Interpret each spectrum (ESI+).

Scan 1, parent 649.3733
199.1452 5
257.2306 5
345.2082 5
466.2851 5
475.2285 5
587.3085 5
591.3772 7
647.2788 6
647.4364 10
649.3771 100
Best ion formula, uncertain: C30H58NaO13+. A better scan would help confirm this. RT = 340 s

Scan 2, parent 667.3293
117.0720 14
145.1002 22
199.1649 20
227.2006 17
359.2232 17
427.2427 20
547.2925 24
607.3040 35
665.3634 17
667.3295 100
Best ion formula, uncertain: C32H52NaO13+. RT = 341 s

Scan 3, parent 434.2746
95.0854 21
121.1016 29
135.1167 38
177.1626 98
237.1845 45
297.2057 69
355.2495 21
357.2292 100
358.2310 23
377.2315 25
C21H40NO8+; most likely C21H36O8 as [M+NH4]+. No structure assigned. Class: Carboxylic acids and derivatives. RT = 342 s.
Peak formulas, by exact mass: 297.2057 C17H29O4+ (loss of C4H11NO4); 237.1845 C15H25O2+ (loss of C6H15NO6); 177.1626 C13H21+; 135.1167 C10H15+; 121.1016 C9H13+; 95.0854 C7H11+
Chance of each structure for C21H36O8 [M+NH4]+: [7-acetyloxy-4,4-bis(3-acetyloxypropyl)heptyl] acetate, CC(=O)OCCCC(CCCOC(C)=O)(CCCOC(C)=O)CCCOC(C)=O 0.07; [(2S,3S,4R)-2,3,4-triacetyloxytridecyl] acetate, CCCCCCCCCC(OC(C)=O)C(OC(C)=O)C(COC(C)=O)OC(C)=O 0.05; other 0.88

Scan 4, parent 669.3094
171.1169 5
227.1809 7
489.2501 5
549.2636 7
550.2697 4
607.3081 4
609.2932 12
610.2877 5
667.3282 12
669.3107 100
Best ion formula, uncertain: C31H50NaO14+. A better scan would help confirm this. RT = 345 s

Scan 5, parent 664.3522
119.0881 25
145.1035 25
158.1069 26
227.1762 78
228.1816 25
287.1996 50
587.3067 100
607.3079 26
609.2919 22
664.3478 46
Best ion formula, uncertain: C31H54NO14+. Another ion of the same compound would help confirm this. RT = 345 s

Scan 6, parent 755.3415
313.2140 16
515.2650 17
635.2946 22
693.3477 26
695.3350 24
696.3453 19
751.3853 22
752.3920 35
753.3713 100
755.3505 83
No annotation. RT = 346 s

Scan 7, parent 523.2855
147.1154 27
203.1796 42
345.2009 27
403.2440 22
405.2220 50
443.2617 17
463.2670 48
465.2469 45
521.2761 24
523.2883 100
C26H44NaO9+; most likely C26H44O9 as [M+Na]+. No structure assigned. RT = 347 s.
Peak formulas, by exact mass: 523.2883 precursor; 405.2220 C21H34NaO6+ (loss of C5H10O3); 403.2440 C22H36NaO5+ (loss of C4H8O4); 345.2009 C19H30NaO4+ (loss of C7H14O5); 203.1796 C15H23+

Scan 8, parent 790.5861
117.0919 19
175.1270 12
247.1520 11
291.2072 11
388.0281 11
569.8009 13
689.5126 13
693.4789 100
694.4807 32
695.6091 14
Best ion formula, uncertain: C39H84NO14+. Another ion of the same compound would help confirm this. Some main peaks are unassigned, so the spectrum may be mixed. RT = 348 s

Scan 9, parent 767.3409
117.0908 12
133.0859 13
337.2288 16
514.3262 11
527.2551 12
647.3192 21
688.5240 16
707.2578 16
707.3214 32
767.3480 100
Best ion formula, uncertain: C36H56NaO16+. A better scan would help confirm this. RT = 348 s

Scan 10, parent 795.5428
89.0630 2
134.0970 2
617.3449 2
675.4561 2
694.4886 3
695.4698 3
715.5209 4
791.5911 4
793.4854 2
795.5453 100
Best ion formula, uncertain: C39H80NaO14+. Another ion of the same compound would help confirm this. RT = 348 s

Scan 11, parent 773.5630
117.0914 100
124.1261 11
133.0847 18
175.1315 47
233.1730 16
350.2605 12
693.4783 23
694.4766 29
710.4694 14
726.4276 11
[M+H]+ of C39H80O14; best candidate, uncertain: CC(O)COC(C)COC(C)COC(C)COC(C)COC(C)COC(C)COC(C)COC(C)COC(C)COC(C)COC(C)COC(C)CO. A better scan would help confirm this. RT = 348 s.
Peak formulas, by exact mass: 693.4783 C36H69O12+ (loss of C3H12O2); 350.2605 C25H34O+•; 233.1730 C12H25O4+; 175.1315 C9H19O3+; 133.0847 C6H13O3+; 117.0914 C6H13O2+
Chance of each structure for C39H80O14 [M+H]+: CC(O)COC(C)COC(C)COC(C)COC(C)COC(C)COC(C)COC(C)COC(C)COC(C)COC(C)COC(C)COC(C)CO 0.66; other 0.34

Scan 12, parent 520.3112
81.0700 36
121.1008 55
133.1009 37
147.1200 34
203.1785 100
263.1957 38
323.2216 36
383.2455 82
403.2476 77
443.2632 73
The ion is C25H46NO10+. A better scan would help confirm this. RT = 349 s.
Peak formulas, by exact mass: 443.2632 C23H39O8+ (loss of C2H7NO2); 403.2476 C24H35O5+ (loss of CH11NO5); 383.2455 C24H33NO3+•; 323.2216 C19H31O4+ (loss of C6H15NO6); 203.1785 C15H23+; 133.1009 C10H13+; 121.1008 C9H13+; 81.0700 C6H9+

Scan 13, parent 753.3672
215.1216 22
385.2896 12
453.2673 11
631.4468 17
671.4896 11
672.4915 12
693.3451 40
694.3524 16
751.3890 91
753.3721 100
Losses from the precursor: C2H4O2 to 693.3451. RT = 349 s

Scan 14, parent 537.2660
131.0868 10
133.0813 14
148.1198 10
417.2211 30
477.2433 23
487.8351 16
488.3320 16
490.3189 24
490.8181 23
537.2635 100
Losses from the precursor: C2H4O2 to 477.2433. RT = 350 s

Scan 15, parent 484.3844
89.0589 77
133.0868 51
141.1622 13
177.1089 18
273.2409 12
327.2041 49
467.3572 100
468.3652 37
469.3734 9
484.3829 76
Best ion formula, uncertain: C24H54NO8+. A better scan would help confirm this. RT = 353 s

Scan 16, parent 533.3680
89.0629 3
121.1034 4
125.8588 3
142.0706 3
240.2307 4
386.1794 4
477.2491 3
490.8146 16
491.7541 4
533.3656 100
Best ion formula, uncertain: C32H53O4S+. A better scan would help confirm this. RT = 355 s

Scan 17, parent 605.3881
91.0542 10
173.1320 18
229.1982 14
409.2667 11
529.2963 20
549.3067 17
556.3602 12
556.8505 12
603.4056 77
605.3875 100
The ion is C29H58NaO11+. Another ion of the same compound would help confirm this. RT = 356 s

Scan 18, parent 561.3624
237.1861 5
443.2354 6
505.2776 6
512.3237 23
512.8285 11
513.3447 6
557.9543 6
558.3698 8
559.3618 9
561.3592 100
Best ion formula, uncertain: C27H54NaO10+. Another ion of the same compound would help confirm this. RT = 357 s

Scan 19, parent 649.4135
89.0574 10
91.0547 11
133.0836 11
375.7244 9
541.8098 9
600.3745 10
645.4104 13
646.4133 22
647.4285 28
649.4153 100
The ion is C31H62NaO12+. Another ion of the same compound would help confirm this. RT = 357 s

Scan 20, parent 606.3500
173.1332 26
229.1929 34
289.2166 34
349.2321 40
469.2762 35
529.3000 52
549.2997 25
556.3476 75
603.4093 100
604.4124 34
Best ion formula, uncertain: C29H52NO12+. A better scan would help confirm this. RT = 357 s

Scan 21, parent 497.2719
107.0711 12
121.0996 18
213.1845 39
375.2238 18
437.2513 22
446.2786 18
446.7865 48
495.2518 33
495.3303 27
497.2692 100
Losses from the precursor: C2H4O2 to 437.2513. RT = 357 s

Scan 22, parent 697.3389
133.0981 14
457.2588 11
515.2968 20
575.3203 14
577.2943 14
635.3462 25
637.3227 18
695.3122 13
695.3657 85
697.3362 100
Best ion formula, uncertain: C33H54NaO14+. A better scan would help confirm this. RT = 358 s

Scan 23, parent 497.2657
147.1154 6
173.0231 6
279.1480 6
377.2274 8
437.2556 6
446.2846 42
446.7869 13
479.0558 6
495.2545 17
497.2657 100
Unknown. RT = 359 s

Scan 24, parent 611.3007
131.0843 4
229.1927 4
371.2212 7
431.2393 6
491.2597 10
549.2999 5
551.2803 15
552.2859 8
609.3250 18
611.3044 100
Best ion formula, uncertain: C29H48NaO12+. A better scan would help confirm this. RT = 360 s.
Peak formulas, by exact mass: 611.3044 precursor; 551.2803 C27H44NaO10+ (loss of C2H4O2); 549.2999 C28H46NaO9+ (loss of CH2O3); 491.2597 C25H40NaO8+ (loss of C4H8O4); 431.2393 C23H36NaO6+ (loss of C6H12O6); 131.0843 C10H11+

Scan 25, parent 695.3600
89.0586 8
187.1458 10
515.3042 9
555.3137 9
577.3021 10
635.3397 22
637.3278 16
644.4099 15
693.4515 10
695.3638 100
Best ion formula, uncertain: C36H55O13+. A better scan would help confirm this. RT = 360 s

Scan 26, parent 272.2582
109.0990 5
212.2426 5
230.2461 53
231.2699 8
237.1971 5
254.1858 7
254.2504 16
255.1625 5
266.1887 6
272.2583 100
Best ion formula, uncertain: C16H34NO2+. RT = 361 s.
Peak formulas, by exact mass: 272.2583 precursor; 230.2461 C14H32NO+ (loss of C2H2O)
Chance of each structure for C16H33NO2 [M+H]+: N-dodecyl-N-(2-hydroxyethyl)acetamide, CCCCCCCCCCCCN(CCO)C(C)=O 0.14; other 0.86

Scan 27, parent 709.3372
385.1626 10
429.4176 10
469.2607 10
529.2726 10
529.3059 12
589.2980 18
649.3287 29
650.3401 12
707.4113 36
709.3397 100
Best ion formula, uncertain: C34H54NaO14+. A better scan would help confirm this. RT = 361 s

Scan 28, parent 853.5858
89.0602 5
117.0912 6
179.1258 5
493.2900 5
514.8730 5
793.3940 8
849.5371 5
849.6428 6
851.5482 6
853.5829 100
Best ion formula, uncertain: C42H86NaO15+. Another ion of the same compound would help confirm this. RT = 363 s

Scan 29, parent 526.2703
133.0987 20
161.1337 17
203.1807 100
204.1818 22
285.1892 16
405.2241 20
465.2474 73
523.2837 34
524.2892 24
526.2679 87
Unknown. RT = 363 s

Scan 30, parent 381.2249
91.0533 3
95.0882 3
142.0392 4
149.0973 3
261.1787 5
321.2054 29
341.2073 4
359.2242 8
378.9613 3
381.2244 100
Best ion formula, uncertain: C19H34NaO6+. A better scan would help confirm this. RT = 363 s.
Peak formulas, by exact mass: 381.2244 precursor; 321.2054 C19H29O4+ (loss of H5NaO2); 91.0533 C7H7+

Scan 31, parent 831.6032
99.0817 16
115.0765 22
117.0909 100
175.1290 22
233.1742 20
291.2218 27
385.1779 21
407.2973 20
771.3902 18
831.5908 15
Best ion formula, uncertain: C42H87O15+. A better scan would help confirm this. RT = 365 s

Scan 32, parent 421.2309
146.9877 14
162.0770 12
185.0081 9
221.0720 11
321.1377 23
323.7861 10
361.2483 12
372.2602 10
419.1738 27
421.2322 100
Best ion formula, uncertain: C18H39NaO7P+. RT = 365 s

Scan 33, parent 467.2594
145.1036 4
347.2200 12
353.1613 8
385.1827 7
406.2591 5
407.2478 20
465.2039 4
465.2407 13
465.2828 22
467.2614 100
Best ion formula, uncertain: C23H40NaO8+. A better scan would help confirm this. RT = 366 s

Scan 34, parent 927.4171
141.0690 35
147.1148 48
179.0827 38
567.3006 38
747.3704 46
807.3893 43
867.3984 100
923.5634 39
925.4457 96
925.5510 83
Best ion formula, uncertain: C43H68NaO20+. A better scan would help confirm this. RT = 366 s

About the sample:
Source: Homo sapiens
Instrument: maXis impact HD
This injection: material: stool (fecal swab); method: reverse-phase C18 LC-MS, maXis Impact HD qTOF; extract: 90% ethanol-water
Data set: American Gut Phase 1 - Metabolomics
Accession: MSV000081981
